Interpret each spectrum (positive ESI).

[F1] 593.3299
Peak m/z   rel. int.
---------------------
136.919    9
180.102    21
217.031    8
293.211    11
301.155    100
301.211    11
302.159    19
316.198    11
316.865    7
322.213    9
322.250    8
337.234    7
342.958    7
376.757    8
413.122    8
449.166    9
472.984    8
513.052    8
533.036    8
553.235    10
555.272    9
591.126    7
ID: Ion formula probably C33H45N4O6+. This scan alone may not settle the call. Eluted at 4.5 min.
Annotated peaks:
  180.102 = C10H14NO2+
  293.211 = C18H29O3+
  301.155 = C17H21N2O3+
  301.211 = C15H29N2O4+
  449.166 = C25H25N2O6+

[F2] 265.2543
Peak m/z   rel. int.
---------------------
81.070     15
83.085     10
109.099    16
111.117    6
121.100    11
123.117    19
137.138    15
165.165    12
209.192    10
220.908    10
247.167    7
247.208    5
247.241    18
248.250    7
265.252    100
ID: Ion formula probably C18H33O+. Eluted at 4.7 min.
Annotated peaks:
  81.070 = C6H9+
  83.085 = C6H11+
  111.117 = C8H15+
  121.100 = C9H13+
  123.117 = C9H15+
  165.165 = C12H21+
  209.192 = C14H25O+
  247.241 = C18H31+
  265.252 = C18H33O+ precursor

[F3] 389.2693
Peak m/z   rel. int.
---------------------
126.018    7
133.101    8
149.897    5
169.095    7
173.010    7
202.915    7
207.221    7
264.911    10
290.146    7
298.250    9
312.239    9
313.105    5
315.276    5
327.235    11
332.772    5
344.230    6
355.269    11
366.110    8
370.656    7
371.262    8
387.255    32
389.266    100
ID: Ion formula probably C22H38NaO4+. Another ion of the same compound would help confirm this. Eluted at 4.8 min.

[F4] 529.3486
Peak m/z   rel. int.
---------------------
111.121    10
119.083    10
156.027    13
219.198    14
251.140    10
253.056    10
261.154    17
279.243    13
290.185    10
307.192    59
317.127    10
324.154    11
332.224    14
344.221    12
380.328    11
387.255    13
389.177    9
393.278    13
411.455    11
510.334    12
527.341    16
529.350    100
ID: Formula candidates: C27H49N2O8+ (81% of fragment height). Eluted at 4.8 min.

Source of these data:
Source: Homo sapiens
Instrument: maXis
Preparation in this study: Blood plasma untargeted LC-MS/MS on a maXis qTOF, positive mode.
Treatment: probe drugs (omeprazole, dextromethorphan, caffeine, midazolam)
Method: LC-MS/MS positive mode maXis
Material: blood plasma
Clinical group: after antibiotics
Time: 060 min after dosing
Data set: INN - Drug Metabolism Blood
